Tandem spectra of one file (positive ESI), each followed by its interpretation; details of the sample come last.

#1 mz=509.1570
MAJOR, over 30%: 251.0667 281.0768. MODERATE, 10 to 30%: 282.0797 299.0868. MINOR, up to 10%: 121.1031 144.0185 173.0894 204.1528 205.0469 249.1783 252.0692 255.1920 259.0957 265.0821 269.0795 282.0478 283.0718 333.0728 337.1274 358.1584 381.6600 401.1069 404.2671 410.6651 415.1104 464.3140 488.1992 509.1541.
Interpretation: Composition C29H26NaO7+; not identified further. This scan alone may not settle the call. Retention time: 365 s.

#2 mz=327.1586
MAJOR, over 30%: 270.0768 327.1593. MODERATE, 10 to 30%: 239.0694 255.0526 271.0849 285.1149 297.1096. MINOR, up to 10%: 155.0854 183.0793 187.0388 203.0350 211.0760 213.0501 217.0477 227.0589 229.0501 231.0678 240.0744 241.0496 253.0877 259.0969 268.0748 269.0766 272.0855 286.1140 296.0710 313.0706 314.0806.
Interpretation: Composition C20H23O4+; not identified further. This scan alone may not settle the call. Retention time: 366 s.

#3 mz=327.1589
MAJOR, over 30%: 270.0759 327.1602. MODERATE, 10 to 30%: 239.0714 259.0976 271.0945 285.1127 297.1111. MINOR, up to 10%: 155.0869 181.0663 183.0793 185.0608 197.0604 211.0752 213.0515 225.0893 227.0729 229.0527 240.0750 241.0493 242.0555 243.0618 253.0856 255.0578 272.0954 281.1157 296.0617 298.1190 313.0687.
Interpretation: Composition C20H23O4+; not identified further. This scan alone may not settle the call. Retention time: 369 s.

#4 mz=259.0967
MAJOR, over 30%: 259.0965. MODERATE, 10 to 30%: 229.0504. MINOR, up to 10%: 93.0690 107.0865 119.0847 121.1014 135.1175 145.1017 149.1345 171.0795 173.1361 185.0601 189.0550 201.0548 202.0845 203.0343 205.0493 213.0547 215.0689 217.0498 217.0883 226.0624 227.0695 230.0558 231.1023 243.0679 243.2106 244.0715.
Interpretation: Ion C15H15O4+, likely [M+H]+ of C15H14O4; structure open. Retention time: 371 s.
Assigned peaks: 93.0690: C7H9+ (C8H6O4 lost); 119.0847: C9H11+ (C6H4O4 lost); 145.1017: C11H13+ (C4H2O4 lost); 171.0795: C12H11O+ (C3H4O3 lost); 185.0601: C12H9O2+ (C3H6O2 lost); 189.0550: C11H9O3+ (C4H6O lost); 201.0548: C12H9O3+ (C3H6O lost); 203.0343: C11H7O4+ (C4H8 lost); 205.0493: C11H9O4+ (C4H6 lost); 213.0547: C13H9O3+ (C2H6O lost); 215.0689: C13H11O3+ (C2H4O lost); 217.0498: C12H9O4+ (C3H6 lost); 227.0695: C14H11O3+ (CH4O lost); 259.0965: C15H15O4+ (precursor)
Ranked candidates for C15H14O4 [M+H]+: Xanthoxyletin, COc1c2c(cc3oc(=O)ccc13)OC(C)(C)C=C2: 24%; 5-Methoxyseselin, COc1cc2c(c3oc(=O)ccc13)C=CC(C)(C)O2: 7%; something else: 69%

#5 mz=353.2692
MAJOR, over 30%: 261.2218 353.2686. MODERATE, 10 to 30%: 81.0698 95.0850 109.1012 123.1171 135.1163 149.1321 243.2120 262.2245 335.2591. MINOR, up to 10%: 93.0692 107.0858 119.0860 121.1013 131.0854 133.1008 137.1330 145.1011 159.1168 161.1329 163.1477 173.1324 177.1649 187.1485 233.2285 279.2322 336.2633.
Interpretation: Composition C21H37O4+; not identified further. Retention time: 372 s.

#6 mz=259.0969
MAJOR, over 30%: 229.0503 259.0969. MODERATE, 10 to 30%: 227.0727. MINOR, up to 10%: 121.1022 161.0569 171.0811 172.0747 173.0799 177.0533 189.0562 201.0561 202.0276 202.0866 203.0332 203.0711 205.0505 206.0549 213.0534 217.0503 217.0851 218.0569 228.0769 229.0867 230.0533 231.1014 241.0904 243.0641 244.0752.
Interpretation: Composition C15H15O4+; not identified further. This scan alone may not settle the call. Retention time: 372 s.

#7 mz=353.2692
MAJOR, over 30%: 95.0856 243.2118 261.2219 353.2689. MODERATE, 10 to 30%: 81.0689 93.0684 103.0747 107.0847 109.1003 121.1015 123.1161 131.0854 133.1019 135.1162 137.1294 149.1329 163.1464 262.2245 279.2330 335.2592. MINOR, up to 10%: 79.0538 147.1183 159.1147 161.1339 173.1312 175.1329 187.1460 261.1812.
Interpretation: Composition C21H37O4+; not identified further. Retention time: 373 s.

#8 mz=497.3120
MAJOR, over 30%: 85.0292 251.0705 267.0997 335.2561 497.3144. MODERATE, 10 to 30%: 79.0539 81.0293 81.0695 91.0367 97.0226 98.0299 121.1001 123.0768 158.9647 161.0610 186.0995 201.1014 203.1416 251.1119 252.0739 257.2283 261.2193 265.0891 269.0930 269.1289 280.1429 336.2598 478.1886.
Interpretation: Small ions: 81.0695 C6H9+, 79.0539 C6H7+. No confident formula. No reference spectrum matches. Retention time: 373 s.

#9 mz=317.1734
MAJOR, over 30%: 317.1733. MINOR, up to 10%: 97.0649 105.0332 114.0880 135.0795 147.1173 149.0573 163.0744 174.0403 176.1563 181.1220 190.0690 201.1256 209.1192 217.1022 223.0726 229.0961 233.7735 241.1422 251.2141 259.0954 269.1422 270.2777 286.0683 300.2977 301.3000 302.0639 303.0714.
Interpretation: Tentative composition C17H26NaO4+. This ion alone may not settle the call. Retention time: 373 s.

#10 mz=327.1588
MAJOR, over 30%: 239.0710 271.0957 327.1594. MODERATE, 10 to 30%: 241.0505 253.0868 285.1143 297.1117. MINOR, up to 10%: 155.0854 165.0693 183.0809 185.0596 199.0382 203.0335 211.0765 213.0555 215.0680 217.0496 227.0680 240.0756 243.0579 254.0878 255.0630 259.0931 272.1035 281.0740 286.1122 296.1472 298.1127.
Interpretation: Composition C20H23O4+; not identified further. This scan alone may not settle the call. Retention time: 377 s.

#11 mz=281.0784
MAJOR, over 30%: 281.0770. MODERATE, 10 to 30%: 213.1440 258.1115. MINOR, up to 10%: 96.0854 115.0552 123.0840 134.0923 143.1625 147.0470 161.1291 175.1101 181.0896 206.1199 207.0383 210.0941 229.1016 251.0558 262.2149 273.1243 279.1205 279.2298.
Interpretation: Tentative composition C15H14NaO4+. This scan alone may not settle the call. Retention time: 378 s.

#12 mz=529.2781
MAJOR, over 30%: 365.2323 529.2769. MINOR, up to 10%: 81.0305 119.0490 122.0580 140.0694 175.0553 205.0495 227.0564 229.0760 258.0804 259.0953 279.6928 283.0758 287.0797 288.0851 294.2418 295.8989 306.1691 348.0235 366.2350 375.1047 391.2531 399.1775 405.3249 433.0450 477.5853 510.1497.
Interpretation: Tentative composition C28H42NaO8+. This scan alone may not settle the call. Retention time: 378 s.
Assigned peaks: 365.2323: C21H33O5+ (C7H9NaO3 lost); 529.2769: C28H42NaO8+ (precursor)
Ranked candidates for C28H42O8 [M+Na]+: C=C1CC2OC3C4C(CC(C)C(OC(=O)CCC)C24)C(C)COC3(C)C(OC(C)=O)CC1OC(C)=O: 10%; klyxumollin A, C=C1C(OC(C)=O)C(OC(C)=O)C(C(C)C)C2C1C1CC(C)C(=O)CCC(C)(OC(=O)CCC)C2O1: 4%; something else: 86%

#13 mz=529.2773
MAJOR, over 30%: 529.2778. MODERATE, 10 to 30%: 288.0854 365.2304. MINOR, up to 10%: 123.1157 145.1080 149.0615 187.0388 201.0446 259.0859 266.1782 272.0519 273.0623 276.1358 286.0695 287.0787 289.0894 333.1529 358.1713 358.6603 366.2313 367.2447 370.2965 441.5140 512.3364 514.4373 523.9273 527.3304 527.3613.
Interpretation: Tentative composition C28H42NaO8+. This scan alone may not settle the call. Retention time: 379 s.

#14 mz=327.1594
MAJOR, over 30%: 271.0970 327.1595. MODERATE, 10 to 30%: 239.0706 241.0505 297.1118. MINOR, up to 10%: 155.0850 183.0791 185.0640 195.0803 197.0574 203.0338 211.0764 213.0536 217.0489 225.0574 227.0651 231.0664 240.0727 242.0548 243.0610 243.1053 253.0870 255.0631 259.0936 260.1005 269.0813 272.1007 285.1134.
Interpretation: Composition C20H23O4+; not identified further. This scan alone may not settle the call. Retention time: 380 s.

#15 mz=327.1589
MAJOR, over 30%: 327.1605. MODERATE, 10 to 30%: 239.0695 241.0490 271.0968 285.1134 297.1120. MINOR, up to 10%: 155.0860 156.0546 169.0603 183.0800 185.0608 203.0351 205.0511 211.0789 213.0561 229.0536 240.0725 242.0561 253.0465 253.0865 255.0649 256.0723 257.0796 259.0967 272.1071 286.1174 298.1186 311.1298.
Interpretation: Mass differences fit C4H8 to 271.0968, C5H8 to 259.0967. Formula candidates: C20H23O4+ (53% of fragment height). If C20H23O4+: fragment formulas: 297.1120 C18H17O4+, 271.0968 C16H15O4+, 259.0967 C15H15O4+, 257.0796 C15H13O4+, 255.0649 C15H11O4+, 241.0490 C14H9O4+, 239.0695 C15H11O3+, 183.0800 C13H11O+, 155.0860 C12H11+. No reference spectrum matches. Retention time: 382 s.

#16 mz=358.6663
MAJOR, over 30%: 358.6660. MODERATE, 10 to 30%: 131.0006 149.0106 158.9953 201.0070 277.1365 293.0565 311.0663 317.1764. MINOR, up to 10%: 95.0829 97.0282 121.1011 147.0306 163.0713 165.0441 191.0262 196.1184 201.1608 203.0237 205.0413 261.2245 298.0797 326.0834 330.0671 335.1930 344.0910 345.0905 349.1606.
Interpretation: Small ions: 121.1011 C9H13+, 97.0282 C5H5O2+. No confident formula. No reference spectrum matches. Retention time: 382 s.

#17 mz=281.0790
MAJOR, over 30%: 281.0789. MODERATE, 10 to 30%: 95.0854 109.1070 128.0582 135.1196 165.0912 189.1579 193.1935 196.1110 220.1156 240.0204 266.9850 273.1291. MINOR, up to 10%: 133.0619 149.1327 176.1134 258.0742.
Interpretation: Tentative composition C15H14NaO4+. This scan alone may not settle the call. Retention time: 382 s.

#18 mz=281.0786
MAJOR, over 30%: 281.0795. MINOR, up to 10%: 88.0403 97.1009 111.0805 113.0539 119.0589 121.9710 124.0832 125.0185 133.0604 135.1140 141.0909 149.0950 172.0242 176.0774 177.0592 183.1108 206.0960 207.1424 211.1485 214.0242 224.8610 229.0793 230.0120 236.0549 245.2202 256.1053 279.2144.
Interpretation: Tentative composition C15H14NaO4+. This scan alone may not settle the call. Retention time: 384 s.

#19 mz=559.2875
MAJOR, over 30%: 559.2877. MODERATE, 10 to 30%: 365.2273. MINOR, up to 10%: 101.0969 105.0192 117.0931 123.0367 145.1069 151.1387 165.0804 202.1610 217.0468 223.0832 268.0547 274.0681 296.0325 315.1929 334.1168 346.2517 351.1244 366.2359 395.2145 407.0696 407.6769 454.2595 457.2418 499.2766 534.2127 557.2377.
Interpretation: Tentative composition C29H44NaO9+. This scan alone may not settle the call. Retention time: 384 s.

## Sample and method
Organism or sample type: Citrus sinensis
MS platform: maXis 4G
Preparation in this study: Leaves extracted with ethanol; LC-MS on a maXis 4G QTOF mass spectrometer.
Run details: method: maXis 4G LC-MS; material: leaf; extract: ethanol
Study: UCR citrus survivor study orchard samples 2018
